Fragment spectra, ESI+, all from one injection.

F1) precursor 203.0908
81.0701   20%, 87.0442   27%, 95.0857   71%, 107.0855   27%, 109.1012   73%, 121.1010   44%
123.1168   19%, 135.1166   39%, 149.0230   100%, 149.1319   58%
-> Fragments with one fitting formula: 95.0857 C7H11+, 87.0442 C4H7O2+, 81.0701 C6H9+. Eluted at 10.5 min.

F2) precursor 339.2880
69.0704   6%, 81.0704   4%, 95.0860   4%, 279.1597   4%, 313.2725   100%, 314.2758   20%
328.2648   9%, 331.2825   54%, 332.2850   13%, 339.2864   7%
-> Ion formula probably C21H39O3+. (p = 0.60). Eluted at 11.4 min.
Peaks: 339.2864 precursor; 313.2725 C19H37O3+ (loss of C2H2); 81.0704 C6H9+; 69.0704 C5H9+

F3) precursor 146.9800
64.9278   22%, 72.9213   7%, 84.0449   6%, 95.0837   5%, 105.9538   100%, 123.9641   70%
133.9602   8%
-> Likely inorganic or metal-containing ion. (p = 0.80). Eluted at 10.8 min.

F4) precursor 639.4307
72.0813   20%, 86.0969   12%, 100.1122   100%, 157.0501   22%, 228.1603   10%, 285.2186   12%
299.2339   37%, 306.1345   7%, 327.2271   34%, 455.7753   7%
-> C33H59N4O8+; most likely C33H58N4O8 as [M+H]+. No structure assigned. Likely class: Peptidomimetics. A better scan would help confirm this. (p = 0.90). Eluted at 10.4 min.
Candidates for C33H58N4O8 [M+H]+, with the chance of each: 0.30 Sporidesmolide-I, CC(C)CC1N=C(O)C(C(C)C)N=C(O)C(C(C)C)OC(=O)C(CC(C)C)N(C)C(=O)C(C(C)C)N=C(O)C(C(C)C)OC1=O; 0.14 CC(C)CC1NC(=O)C(C(C)C)NC(=O)CC(C)COC(=O)C(CC(C)C)N(C)C(=O)C(C(C)C)NC(=O)C(C(C)C)OC1=O; 0.56 not listed
Peaks: 327.2271 C17H31N2O4+; 306.1345 C16H20NO5+; 299.2339 C16H31N2O3+; 285.2186 C18H27N3+•; 228.1603 C12H22NO3+; 100.1122 C6H14N+; 86.0969 C5H12N+; 72.0813 C4H10N+

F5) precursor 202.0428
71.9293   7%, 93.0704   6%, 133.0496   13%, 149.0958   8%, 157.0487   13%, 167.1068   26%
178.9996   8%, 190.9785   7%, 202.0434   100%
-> Unassigned. Eluted at 10.5 min.

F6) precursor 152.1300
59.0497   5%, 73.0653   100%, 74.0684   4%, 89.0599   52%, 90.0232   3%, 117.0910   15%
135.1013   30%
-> No confident match or formula. Eluted at 12.9 min.

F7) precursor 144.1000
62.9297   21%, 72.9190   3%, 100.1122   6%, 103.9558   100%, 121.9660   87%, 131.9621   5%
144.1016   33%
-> Likely inorganic or metal-containing ion. (p = 0.80). Eluted at 12.9 min.

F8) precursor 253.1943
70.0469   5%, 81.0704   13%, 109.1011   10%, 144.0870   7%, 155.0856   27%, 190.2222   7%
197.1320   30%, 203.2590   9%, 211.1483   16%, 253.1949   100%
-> Ion formula probably C19H25+. (p = 0.82). Eluted at 10.7 min.
Peaks: 253.1949 precursor; 211.1483 C16H19+ (loss of C3H6); 197.1320 C15H17+ (loss of C4H8); 155.0856 C12H11+ (loss of C7H14); 109.1011 C8H13+; 81.0704 C6H9+

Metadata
Organisms in the study include: Bacteria, Fungi
Acquired on: Q Exactive Plus
Sample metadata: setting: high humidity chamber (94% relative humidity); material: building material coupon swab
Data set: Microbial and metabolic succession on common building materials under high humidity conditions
